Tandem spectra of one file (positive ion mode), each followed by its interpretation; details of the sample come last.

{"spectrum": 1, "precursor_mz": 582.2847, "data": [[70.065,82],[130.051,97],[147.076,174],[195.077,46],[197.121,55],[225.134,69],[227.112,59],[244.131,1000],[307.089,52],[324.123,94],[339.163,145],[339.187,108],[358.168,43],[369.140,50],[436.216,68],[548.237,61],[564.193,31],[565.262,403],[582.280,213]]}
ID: Precursor loses NH3 to 565.262. Small ions: 70.065 C4H8N+. Eluted at 284 s.

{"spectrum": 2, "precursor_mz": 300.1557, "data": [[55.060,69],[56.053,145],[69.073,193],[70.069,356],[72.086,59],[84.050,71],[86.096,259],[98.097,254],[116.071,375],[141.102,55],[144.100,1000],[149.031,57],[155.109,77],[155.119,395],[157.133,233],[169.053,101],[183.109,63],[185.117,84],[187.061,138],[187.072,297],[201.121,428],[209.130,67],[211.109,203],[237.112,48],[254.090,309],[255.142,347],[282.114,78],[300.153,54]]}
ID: Tentative composition C13H22N3O5+. This scan alone may not settle the call. Eluted at 286 s.

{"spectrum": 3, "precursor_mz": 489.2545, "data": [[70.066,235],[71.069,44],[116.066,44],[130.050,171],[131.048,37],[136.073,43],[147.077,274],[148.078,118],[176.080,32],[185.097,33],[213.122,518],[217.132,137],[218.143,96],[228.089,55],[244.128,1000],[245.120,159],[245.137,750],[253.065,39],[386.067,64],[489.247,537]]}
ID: Small ions: 130.050 C5H8NO3+, 70.066 C4H8N+. Eluted at 278 s.

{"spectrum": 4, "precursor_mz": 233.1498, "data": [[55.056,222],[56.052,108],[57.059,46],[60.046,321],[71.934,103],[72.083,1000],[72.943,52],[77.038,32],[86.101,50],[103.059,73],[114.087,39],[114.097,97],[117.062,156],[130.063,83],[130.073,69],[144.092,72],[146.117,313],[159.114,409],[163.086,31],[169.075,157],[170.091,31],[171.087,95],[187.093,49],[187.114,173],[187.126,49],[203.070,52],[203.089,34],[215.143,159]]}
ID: Tentative composition C10H21N2O4+. This spectrum alone may not be enough to confirm it. Much of the strong signal is not assigned to this ion. Eluted at 288 s.

{"spectrum": 5, "precursor_mz": 169.0760, "data": [[63.024,19],[65.040,41,"C5H5+"],[89.037,62],[95.013,26],[113.042,18],[114.046,24],[115.054,458,"C9H7+ loss of C2H2N2"],[116.050,20,"C8H6N+ loss of C3H3N"],[128.046,15],[140.049,100,"C10H6N+ loss of CH3N"],[141.056,52],[142.066,54,"C10H8N+ loss of HCN"],[167.060,40],[169.076,1000,"precursor"]]}
ID: Likely 5-Carboline, c1ccc2c(c1)[nH]c1ccncc12 or a close isomer (C11H8N2, [M+H]+). Estimated probability 0.73. Eluted at 288 s.
Ranked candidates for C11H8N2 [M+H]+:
0.30 Norharman, c1ccc2c(c1)[nH]c1cnccc12
0.05 5-Carboline, c1ccc2c(c1)[nH]c1ccncc12
0.65 something else

{"spectrum": 6, "precursor_mz": 230.1012, "data": [[69.072,134],[70.067,153],[84.080,34],[112.077,124,"C6H10NO+"],[140.070,1000,"C7H10NO2+ loss of C3H6O3"]]}
ID: Tentative composition C10H16NO5+. This scan alone may not settle the call. Estimated probability 0.88. Eluted at 292 s.

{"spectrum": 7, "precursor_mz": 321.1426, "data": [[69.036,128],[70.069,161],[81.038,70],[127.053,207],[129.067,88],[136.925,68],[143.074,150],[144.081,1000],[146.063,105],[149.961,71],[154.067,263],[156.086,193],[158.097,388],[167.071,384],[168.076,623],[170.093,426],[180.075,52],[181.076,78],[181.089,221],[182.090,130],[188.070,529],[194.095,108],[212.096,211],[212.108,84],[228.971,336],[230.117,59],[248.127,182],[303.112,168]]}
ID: Small ions: 158.097 C11H12N+, 144.081 C10H10N+. Eluted at 280 s.

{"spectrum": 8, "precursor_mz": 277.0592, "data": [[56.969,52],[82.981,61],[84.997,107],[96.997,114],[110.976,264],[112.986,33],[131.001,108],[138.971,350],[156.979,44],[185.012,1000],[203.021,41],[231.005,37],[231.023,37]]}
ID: Likely metal adduct ion. Estimated probability 0.53. Eluted at 295 s.

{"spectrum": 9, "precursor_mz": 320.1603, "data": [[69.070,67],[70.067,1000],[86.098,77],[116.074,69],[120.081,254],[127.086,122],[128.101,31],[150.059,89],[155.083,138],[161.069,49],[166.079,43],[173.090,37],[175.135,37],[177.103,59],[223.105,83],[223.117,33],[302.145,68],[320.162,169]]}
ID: Tentative composition C16H22N3O4+. This scan alone may not settle the call. Much of the strong signal is not assigned to this ion. Eluted at 288 s.

{"spectrum": 10, "precursor_mz": 431.2482, "data": [[69.076,34],[70.068,206],[72.079,52],[84.047,138],[86.099,153],[128.106,62,"C7H14NO+"],[129.060,62],[130.049,125],[130.087,180,"C6H12NO2+"],[147.075,183],[151.034,67],[157.089,69],[175.108,73,"C7H15N2O3+"],[203.090,39],[203.101,117],[229.154,1000,"C11H21N2O3+"],[229.178,104],[241.073,128],[241.106,64,"C12H17O5+"],[258.098,66,"C11H16NO6+"],[346.006,51],[369.213,53,"C17H29N4O5+ loss of C2H6O2"],[390.013,81]]}
ID: Tentative composition C19H35N4O7+. This spectrum alone may not be enough to confirm it. Estimated probability 0.56. Eluted at 281 s.

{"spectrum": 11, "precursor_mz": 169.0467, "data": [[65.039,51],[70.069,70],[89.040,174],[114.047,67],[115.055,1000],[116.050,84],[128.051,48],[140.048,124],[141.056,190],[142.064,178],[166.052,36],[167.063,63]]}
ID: Unassigned. Eluted at 295 s.

{"spectrum": 12, "precursor_mz": 196.1117, "data": [[65.042,17],[77.042,16],[80.051,18],[91.053,26,"C7H7+"],[103.055,14,"C8H7+ loss of C6H7N"],[115.058,84],[126.048,54,"C10H6+•"],[127.055,98,"C10H7+ loss of C4H7N"],[128.047,21],[128.057,53],[128.067,24],[129.077,14],[139.053,35],[141.070,243,"C11H9+ loss of C3H5N"],[151.047,17],[151.056,43],[152.052,21],[152.061,37,"C12H8+•"],[153.060,31],[154.063,26],[155.074,21],[166.064,33,"C12H8N+ loss of C2H6"],[167.070,174],[168.081,255,"C12H10N+ loss of C2H4"],[169.088,28,"C12H11N+•"],[180.073,17],[194.098,58],[196.112,1000,"precursor"]]}
ID: Tentative composition C14H14N+. This spectrum alone may not be enough to confirm it. Estimated probability 0.71. Eluted at 292 s.

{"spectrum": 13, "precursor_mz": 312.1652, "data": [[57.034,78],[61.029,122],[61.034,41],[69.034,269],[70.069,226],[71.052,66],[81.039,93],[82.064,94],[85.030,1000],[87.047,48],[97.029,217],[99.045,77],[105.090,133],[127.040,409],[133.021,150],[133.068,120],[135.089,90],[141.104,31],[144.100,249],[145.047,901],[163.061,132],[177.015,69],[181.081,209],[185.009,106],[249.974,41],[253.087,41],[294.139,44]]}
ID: Small ions: 105.090 C5H13O2+, 99.045 C5H7O2+, 97.029 C5H5O2+, 61.029 C2H5O2+, 57.034 C3H5O+. Eluted at 294 s.

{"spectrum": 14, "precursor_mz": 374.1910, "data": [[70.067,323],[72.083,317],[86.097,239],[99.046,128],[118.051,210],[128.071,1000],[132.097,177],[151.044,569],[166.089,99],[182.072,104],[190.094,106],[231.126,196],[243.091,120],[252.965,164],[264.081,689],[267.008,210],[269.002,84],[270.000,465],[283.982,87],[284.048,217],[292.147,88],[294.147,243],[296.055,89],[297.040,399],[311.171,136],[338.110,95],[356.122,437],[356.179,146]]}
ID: Small ions: 118.051 C4H8NO3+, 86.097 C5H12N+. Eluted at 284 s.

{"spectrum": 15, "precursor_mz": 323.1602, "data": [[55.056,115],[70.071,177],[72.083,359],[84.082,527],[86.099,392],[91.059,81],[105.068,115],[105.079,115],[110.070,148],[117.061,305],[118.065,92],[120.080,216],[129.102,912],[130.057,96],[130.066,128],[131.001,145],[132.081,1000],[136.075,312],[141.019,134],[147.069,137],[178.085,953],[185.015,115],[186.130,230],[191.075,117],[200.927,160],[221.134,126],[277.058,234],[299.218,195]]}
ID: Small ions: 132.081 C9H10N+, 130.066 C9H8N+. Eluted at 296 s.

{"spectrum": 16, "precursor_mz": 345.2128, "data": [[55.055,156,"C4H7+"],[69.072,175],[72.082,178,"C4H10N+"],[86.096,716,"C5H12N+"],[87.056,122,"C3H7N2O+"],[116.070,99,"C5H10NO2+"],[118.087,143,"C5H12NO2+"],[129.104,179],[131.000,135],[138.092,247,"C8H12NO+"],[141.103,156,"C7H13N2O+"],[143.064,157],[155.115,180],[156.073,131],[158.094,182],[177.007,140],[181.065,141,"C13H9O+"],[183.111,338],[189.123,144,"C8H17N2O3+"],[198.094,826],[200.139,1000,"C9H18N3O2+"],[202.089,149],[206.997,170],[209.081,114],[263.084,170],[282.146,176,"C13H20N3O4+ loss of C2H9NO"],[299.038,273],[327.129,380]]}
ID: Likely formula C15H28N4O5 ([M+H]+, ion C15H29N4O5+). This scan alone may not settle the call. Estimated probability 0.92. Eluted at 279 s.
Ranked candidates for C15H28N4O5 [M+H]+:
0.13 Asn-Leu-Val, CC(C)CC(NC(=O)C(N)CC(N)=O)C(=O)NC(C(=O)O)C(C)C
0.10 Asn-Ile-Val, CCC(C)C(NC(=O)C(N)CC(N)=O)C(=O)NC(C(=O)O)C(C)C
0.77 something else

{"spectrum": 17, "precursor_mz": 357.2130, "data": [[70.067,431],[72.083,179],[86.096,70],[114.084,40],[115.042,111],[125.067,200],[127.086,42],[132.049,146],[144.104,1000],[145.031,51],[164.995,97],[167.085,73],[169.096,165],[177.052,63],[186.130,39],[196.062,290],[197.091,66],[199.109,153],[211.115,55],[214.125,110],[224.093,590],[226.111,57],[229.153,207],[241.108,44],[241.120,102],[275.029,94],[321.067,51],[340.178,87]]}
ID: Tentative composition C16H29N4O5+. This scan alone may not settle the call. Eluted at 295 s.

{"spectrum": 18, "precursor_mz": 181.1331, "data": [[53.041,200],[68.051,166],[69.072,136],[77.039,36],[78.034,97,"C5H4N+"],[80.051,1000],[84.083,66],[86.097,320,"C5H12N+ loss of C5H5NO"],[91.055,74,"C7H7+ loss of C3H10N2O"],[93.058,32],[94.067,70],[106.064,35],[108.045,332,"C6H6NO+ loss of C4H11N"],[108.081,58,"C7H10N+ loss of C3H7NO"],[120.081,62,"C8H10N+ loss of C2H7NO"],[134.095,55],[135.089,50],[136.112,866,"C9H14N+ loss of CH3NO"],[153.139,40],[181.131,84]]}
ID: Likely formula C10H16N2O ([M+H]+, ion C10H17N2O+). Estimated probability 0.99. Eluted at 290 s.
Ranked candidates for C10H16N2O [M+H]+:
0.16 NCCCCCn1cccc1C=O (in silico)
0.84 something else

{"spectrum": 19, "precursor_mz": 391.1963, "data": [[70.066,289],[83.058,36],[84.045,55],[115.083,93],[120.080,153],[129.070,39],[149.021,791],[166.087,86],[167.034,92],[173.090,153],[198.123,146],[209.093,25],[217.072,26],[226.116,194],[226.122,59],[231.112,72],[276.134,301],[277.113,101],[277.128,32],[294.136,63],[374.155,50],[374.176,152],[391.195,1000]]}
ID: Likely formula C19H26N4O5 ([M+H]+, ion C19H27N4O5+). Eluted at 295 s.

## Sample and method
Source given for the study: vinegar
Instrument: Agilent 5977B,  TripleTOF5600
Material: commercial vinegar
Title: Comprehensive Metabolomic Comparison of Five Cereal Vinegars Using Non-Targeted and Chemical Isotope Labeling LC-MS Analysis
Keywords: GC-MS, LC-MS
